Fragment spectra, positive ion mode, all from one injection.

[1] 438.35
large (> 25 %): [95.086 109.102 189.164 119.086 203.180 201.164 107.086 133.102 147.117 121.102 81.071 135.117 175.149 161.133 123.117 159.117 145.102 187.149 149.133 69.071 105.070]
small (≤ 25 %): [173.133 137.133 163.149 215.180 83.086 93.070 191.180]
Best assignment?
Small ions: 163.149 C12H19+, 137.133 C10H17+, 119.086 C9H11+, 109.102 C8H13+, 107.086 C8H11+, 105.070 C8H9+, 95.086 C7H11+, 93.070 C7H9+, 83.086 C6H11+, 81.071 C6H9+, 69.071 C5H9+. Formula: undetermined. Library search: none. Retention time: 7.6 min.

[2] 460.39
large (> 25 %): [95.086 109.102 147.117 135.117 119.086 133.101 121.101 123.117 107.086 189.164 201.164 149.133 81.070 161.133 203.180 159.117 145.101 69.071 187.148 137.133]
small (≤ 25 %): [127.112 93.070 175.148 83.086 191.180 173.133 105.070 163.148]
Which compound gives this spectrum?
Small ions: 163.148 C12H19+, 137.133 C10H17+, 127.112 C8H15O+, 119.086 C9H11+, 109.102 C8H13+, 107.086 C8H11+, 105.070 C8H9+, 95.086 C7H11+, 93.070 C7H9+, 83.086 C6H11+, 81.070 C6H9+, 69.071 C5H9+. Formula: undetermined. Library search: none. Retention time: 7.6 min.

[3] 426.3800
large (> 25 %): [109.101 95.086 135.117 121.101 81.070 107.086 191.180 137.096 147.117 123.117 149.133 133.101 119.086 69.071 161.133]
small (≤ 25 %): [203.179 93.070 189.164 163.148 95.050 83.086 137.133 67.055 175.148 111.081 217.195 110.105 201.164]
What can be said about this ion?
Small ions: 163.148 C12H19+, 137.133 C10H17+, 119.086 C9H11+, 111.081 C7H11O+, 109.101 C8H13+, 107.086 C8H11+, 95.086 C7H11+, 95.050 C6H7O+, 93.070 C7H9+, 83.086 C6H11+, 81.070 C6H9+, 69.071 C5H9+, 67.055 C5H7+. Formula: undetermined. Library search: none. Retention time: 7.6 min.

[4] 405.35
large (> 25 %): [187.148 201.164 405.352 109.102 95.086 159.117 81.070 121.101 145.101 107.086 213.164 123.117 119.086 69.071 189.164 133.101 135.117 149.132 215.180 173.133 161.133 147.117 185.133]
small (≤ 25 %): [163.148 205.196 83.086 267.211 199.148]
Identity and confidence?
Small ions: 163.148 C12H19+, 119.086 C9H11+, 109.102 C8H13+, 107.086 C8H11+, 95.086 C7H11+, 83.086 C6H11+, 81.070 C6H9+, 69.071 C5H9+. Formula: undetermined. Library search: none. Retention time: 7.6 min.

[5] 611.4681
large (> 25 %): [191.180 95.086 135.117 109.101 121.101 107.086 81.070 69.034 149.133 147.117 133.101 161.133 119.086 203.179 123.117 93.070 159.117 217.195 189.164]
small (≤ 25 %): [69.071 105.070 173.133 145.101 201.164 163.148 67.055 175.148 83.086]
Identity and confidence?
Small ions: 163.148 C12H19+, 119.086 C9H11+, 109.101 C8H13+, 107.086 C8H11+, 105.070 C8H9+, 95.086 C7H11+, 93.070 C7H9+, 83.086 C6H11+, 81.070 C6H9+, 69.071 C5H9+, 69.034 C4H5O+, 67.055 C5H7+. Formula: undetermined. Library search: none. Retention time: 7.7 min.

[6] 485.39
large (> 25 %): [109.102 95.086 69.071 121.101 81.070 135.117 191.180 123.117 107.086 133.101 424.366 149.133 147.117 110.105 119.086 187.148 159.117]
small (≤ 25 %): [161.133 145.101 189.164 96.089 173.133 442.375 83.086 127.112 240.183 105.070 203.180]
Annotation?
Likely formula C32H50O3 ([M+H]+, ion C32H51O3+). Likely class: Prenol lipids. What was isolated is the M+2 isotope of that ion. Retention time: 7.7 min.

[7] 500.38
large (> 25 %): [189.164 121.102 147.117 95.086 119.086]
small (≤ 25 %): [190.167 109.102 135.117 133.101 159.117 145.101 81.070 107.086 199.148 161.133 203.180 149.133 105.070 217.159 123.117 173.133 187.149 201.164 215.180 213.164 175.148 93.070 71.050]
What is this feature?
Composition C32H51O4+; not identified further. Likely class: Prenol lipids. What was isolated is the M+1 isotope of that ion. Retention time: 7.7 min.

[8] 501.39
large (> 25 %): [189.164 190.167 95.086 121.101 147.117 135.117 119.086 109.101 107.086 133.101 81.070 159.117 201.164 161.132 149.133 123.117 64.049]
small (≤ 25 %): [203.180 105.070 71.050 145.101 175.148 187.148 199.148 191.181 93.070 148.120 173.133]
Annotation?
Small ions: 119.086 C9H11+, 109.101 C8H13+, 107.086 C8H11+, 105.070 C8H9+, 95.086 C7H11+, 93.070 C7H9+, 81.070 C6H9+, 71.050 C4H7O+. Formula: undetermined. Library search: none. Retention time: 7.7 min.

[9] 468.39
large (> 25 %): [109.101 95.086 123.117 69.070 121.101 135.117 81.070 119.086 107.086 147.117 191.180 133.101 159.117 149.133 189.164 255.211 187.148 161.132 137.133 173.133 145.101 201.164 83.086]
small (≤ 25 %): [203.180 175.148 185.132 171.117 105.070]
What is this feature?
Tentative composition C32H51O2+. What was isolated is the M+1 isotope of that ion. Retention time: 7.7 min.

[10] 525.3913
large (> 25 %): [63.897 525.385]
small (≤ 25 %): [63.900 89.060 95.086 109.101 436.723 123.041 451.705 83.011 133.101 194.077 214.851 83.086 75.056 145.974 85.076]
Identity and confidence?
Small ions: 109.101 C8H13+, 95.086 C7H11+, 89.060 C4H9O2+, 83.086 C6H11+, 75.056 C2H7N2O+. Formula: undetermined. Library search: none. Retention time: 7.7 min.

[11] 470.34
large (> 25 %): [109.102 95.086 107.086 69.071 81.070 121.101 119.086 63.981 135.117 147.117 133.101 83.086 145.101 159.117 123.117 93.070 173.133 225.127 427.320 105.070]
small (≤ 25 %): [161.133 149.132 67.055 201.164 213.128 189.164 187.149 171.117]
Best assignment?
Small ions: 171.117 C13H15+, 119.086 C9H11+, 109.102 C8H13+, 107.086 C8H11+, 105.070 C8H9+, 95.086 C7H11+, 93.070 C7H9+, 83.086 C6H11+, 81.070 C6H9+, 69.071 C5H9+, 67.055 C5H7+. Formula: undetermined. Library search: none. Retention time: 7.7 min.

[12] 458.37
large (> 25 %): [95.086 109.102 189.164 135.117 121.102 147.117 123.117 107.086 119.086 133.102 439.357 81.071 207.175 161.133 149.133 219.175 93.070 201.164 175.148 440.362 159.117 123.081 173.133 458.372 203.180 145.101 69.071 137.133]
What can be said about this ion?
Composition C30H49O3+; not identified further. What was isolated is the M+1 isotope of that ion. Retention time: 7.8 min.

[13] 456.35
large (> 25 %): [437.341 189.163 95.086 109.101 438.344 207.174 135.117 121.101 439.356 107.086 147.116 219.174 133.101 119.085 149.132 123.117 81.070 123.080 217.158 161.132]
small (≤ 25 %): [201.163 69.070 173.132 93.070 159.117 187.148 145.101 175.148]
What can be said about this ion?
Small ions: 119.085 C9H11+, 109.101 C8H13+, 107.086 C8H11+, 95.086 C7H11+, 93.070 C7H9+, 81.070 C6H9+, 69.070 C5H9+. Formula: undetermined. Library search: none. Retention time: 7.8 min.

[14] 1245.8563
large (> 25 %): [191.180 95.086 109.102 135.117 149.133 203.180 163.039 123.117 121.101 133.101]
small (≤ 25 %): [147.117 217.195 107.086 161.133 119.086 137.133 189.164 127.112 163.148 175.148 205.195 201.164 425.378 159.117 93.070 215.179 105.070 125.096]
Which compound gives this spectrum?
Small ions: 163.148 C12H19+, 137.133 C10H17+, 127.112 C8H15O+, 125.096 C8H13O+, 119.086 C9H11+, 109.102 C8H13+, 107.086 C8H11+, 105.070 C8H9+, 95.086 C7H11+, 93.070 C7H9+. Formula: undetermined. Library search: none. Retention time: 7.8 min.

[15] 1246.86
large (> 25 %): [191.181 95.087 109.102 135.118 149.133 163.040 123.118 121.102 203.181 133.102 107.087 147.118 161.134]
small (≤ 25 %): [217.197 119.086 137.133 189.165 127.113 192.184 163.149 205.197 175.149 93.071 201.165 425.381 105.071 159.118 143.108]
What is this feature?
Small ions: 143.108 C8H15O2+, 137.133 C10H17+, 127.113 C8H15O+, 119.086 C9H11+. Formula: undetermined. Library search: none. Retention time: 7.8 min.

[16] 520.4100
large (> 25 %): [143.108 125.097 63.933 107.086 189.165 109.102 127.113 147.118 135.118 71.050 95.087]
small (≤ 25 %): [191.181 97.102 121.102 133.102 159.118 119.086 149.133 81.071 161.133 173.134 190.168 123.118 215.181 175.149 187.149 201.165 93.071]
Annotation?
Tentative composition C32H55O5+. What was isolated is the M+1 isotope of that ion. Retention time: 7.8 min.

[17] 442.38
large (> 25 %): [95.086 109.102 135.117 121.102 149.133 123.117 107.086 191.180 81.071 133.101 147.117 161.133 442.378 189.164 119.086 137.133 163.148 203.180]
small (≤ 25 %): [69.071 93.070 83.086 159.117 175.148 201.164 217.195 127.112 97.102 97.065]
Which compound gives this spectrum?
Small ions: 163.148 C12H19+, 137.133 C10H17+, 127.112 C8H15O+, 119.086 C9H11+, 109.102 C8H13+, 107.086 C8H11+, 97.102 C7H13+, 97.065 C6H9O+, 95.086 C7H11+, 93.070 C7H9+, 83.086 C6H11+, 81.071 C6H9+, 69.071 C5H9+. Formula: undetermined. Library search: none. Retention time: 7.8 min.

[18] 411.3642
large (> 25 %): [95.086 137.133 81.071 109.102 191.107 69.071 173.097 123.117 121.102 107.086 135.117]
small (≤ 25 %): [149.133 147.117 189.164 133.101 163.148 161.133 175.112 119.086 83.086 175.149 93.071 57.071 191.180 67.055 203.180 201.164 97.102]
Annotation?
Small ions: 163.148 C12H19+, 137.133 C10H17+, 119.086 C9H11+, 109.102 C8H13+, 107.086 C8H11+, 97.102 C7H13+, 95.086 C7H11+, 93.071 C7H9+, 83.086 C6H11+, 81.071 C6H9+, 69.071 C5H9+, 67.055 C5H7+. Formula: undetermined. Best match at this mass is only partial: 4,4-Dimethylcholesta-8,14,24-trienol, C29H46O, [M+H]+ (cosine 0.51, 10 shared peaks). Retention time: 7.9 min.

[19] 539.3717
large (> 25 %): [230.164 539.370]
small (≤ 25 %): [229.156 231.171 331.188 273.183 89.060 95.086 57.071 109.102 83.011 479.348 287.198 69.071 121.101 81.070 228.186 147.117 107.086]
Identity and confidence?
Small ions: 95.086 C7H11+, 89.060 C4H9O2+. Formula: undetermined. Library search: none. Retention time: 7.9 min.

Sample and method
Source: Euphorbiaceae
Mass spectrometer: Q-Exactive Plus
Preparation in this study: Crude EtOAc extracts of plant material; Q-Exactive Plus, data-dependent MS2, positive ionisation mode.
Method: Q-Exactive Plus, ddMS2, positive mode
Material: plant crude extract
Setting: New Caledonia
Extract: ethyl acetate
Dataset: New Caledonian Euphorbiaceae part1
